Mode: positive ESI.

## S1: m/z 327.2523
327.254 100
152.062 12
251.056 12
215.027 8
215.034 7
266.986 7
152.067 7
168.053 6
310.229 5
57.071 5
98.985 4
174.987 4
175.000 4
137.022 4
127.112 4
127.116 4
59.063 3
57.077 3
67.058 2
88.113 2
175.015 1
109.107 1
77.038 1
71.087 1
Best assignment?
Ion formula probably C19H35O4+. This spectrum alone may not be enough to confirm it. Retention time: 310 s.

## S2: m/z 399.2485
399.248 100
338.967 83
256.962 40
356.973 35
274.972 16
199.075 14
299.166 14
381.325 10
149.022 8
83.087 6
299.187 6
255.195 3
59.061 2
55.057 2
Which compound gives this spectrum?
Ion formula probably C18H40O7P+. This scan alone may not settle the call. Much of the strong signal is not assigned to this ion. Retention time: 310 s.

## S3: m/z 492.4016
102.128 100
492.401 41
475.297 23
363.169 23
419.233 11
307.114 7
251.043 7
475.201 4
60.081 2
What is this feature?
Tentative formulas, best first: C30H54NO4+ (score 0.15, explains 36%). Low-mass fragments fit 102.128 C6H16N+. Retention time: 310 s.

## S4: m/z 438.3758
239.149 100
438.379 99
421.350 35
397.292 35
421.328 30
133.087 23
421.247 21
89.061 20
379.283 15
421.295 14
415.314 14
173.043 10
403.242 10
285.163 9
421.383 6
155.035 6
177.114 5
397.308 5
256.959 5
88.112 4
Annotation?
The ion is C23H52NO6+. This scan alone may not settle the call. Retention time: 313 s.

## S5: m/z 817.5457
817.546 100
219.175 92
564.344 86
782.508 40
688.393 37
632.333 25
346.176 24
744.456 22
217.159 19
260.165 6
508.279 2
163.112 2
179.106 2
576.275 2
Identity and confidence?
Ion C48H73N4O7+, likely [M+NH4]+ of C48H69N3O7; structure open. Retention time: 321 s.
Peak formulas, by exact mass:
  817.546 C48H73N4O7+ precursor
  782.508 C48H68N3O6+ (loss of H2O + NH3)
  744.456 C44H62N3O7+ (loss of C4H11N)
  688.393 C40H54N3O7+
  632.333 C36H46N3O7+
  564.344 C33H46N3O5+
  346.176 C18H24N3O4+
  260.165 C16H22NO2+
  219.175 C15H23O+
  217.159 C15H21O+
Structure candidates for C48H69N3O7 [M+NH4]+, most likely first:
  CC(C)(C)c1cc(Cn2c(=O)n(Cc3cc(C(C)(C)C)c(O)c(C(C)(C)C)c3)c(=O)n(C(O)c3cc(C(C)(C)C)c(O)c(C(C)(C)C)c3)c2=O)cc(C(C)(C)C)c1O (in silico) 12%
  CC(C)(C)c1cc(Cn2c(=O)n(Cc3cc(C(C)(C)C)c(O)c(C(C)(C)C)c3)c(=O)n(Cc3cc(C(C)(C)C)c(O)c(C(C)(C)CO)c3)c2=O)cc(C(C)(C)C)c1O (in silico) 4%
  not listed 84%

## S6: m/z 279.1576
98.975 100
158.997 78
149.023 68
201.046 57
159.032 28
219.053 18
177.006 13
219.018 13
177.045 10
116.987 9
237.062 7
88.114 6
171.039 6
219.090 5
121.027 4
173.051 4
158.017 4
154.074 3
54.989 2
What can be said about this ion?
Reads as calcium adduct ion (CaC10H27N2O4+). Retention time: 322 s.

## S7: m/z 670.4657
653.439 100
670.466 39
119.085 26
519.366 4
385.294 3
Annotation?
Ion C40H64NO7+, likely [M+NH4]+ of C40H60O7; structure open. Retention time: 324 s.
Peak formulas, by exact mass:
  670.466 C40H64NO7+ precursor
  653.439 C40H61O7+ (loss of NH3)
  519.366 C31H51O6+
  119.085 C9H11+
Structure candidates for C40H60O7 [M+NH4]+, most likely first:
  CCCCCCCCCCCCCCCCCC(=O)OCC(O)C1OC(c2ccc(C)cc2)OC2COC(c3ccc(C)cc3)OC21 30%
  CCCCCCCCCCCCCCCCCC(=O)OCC(O)C1OC(c2ccc(C)c(C)c2)OC2COC(c3ccccc3)OC21 (in silico) 3%
  CCCCCCCCCCCCCCCC(=O)OCC(O)C1OC(c2ccc(CC)cc2)OC2COC(c3ccc(CC)cc3)OC21 (in silico) 3%
  not listed 64%

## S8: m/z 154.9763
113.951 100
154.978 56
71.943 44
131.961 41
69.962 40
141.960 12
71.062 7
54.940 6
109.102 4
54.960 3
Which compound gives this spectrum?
Reads as inorganic or metal-containing ion. Retention time: 330 s.

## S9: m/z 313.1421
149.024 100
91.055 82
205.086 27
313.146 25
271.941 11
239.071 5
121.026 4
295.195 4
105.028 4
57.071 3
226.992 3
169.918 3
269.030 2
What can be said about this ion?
Likely Benzyl butyl phthalate, CCCCOC(=O)c1ccccc1C(=O)OCc1ccccc1 or a close isomer (C19H20O4, [M+H]+). Class: Benzene and substituted derivatives. Retention time: 331 s.
Peak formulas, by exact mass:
  313.146 C19H21O4+ precursor
  239.071 C15H11O3+ (loss of C4H10O)
  205.086 C12H13O3+
  149.024 C8H5O3+
  91.055 C7H7+
Structure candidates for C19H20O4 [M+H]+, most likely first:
  Benzyl butyl phthalate, CCCCOC(=O)c1ccccc1C(=O)OCc1ccccc1 45%
  not listed 55%

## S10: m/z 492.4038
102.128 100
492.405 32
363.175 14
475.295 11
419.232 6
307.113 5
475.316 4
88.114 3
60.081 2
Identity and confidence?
Tentative formulas, best first: C30H54NO4+ (score 0.37, explains 41%). Low-mass fragments fit 102.128 C6H16N+. Retention time: 333 s.

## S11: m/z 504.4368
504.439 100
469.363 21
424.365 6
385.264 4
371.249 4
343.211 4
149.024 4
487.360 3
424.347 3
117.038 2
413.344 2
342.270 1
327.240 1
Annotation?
The ion is C30H59NNaO3+. Another ion of the same compound would help confirm this. Retention time: 333 s.

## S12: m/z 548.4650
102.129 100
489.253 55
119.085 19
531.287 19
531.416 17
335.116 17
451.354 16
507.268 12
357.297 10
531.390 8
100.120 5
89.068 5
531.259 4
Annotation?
Low-mass fragments fit 119.085 C9H11+, 102.129 C6H16N+. Retention time: 334 s.

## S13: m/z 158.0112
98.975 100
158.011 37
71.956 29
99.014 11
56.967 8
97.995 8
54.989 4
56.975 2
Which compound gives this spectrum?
Reads as inorganic or metal-containing ion. Retention time: 335 s.

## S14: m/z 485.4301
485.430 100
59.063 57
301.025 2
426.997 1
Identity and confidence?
The ion is C28H57N2O4+. Another ion of the same compound would help confirm this. Retention time: 336 s.

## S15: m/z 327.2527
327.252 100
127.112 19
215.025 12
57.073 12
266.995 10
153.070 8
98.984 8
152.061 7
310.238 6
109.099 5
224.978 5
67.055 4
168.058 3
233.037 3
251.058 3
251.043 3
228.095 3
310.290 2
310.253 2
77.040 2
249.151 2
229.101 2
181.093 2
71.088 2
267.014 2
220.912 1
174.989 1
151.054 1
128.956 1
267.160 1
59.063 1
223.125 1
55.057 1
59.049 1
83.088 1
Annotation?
Ion formula probably C19H35O4+. This scan alone may not settle the call. Retention time: 338 s.

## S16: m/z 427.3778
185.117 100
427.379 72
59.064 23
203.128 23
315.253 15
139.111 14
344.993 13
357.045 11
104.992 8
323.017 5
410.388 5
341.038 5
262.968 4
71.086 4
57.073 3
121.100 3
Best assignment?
The ion is C26H51O4+. Class: Fatty Acyls. This scan alone may not settle the call. Retention time: 339 s.
Peak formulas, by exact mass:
  427.379 C26H51O4+ precursor
  315.253 C18H35O4+
  203.128 C10H19O4+
  185.117 C10H17O3+
  139.111 C9H15O+
Structure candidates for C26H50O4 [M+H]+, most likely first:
  bis (2ethylhexyl) sebacate, CCCCC(CC)COC(=O)CCCCCCCCC(=O)OCC(CC)CCCC 11%
  not listed 89%

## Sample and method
Organism or sample type: Homo sapiens
Clinical group: retinal detachment
Method: positive mode
Material: vitreous body
Dataset: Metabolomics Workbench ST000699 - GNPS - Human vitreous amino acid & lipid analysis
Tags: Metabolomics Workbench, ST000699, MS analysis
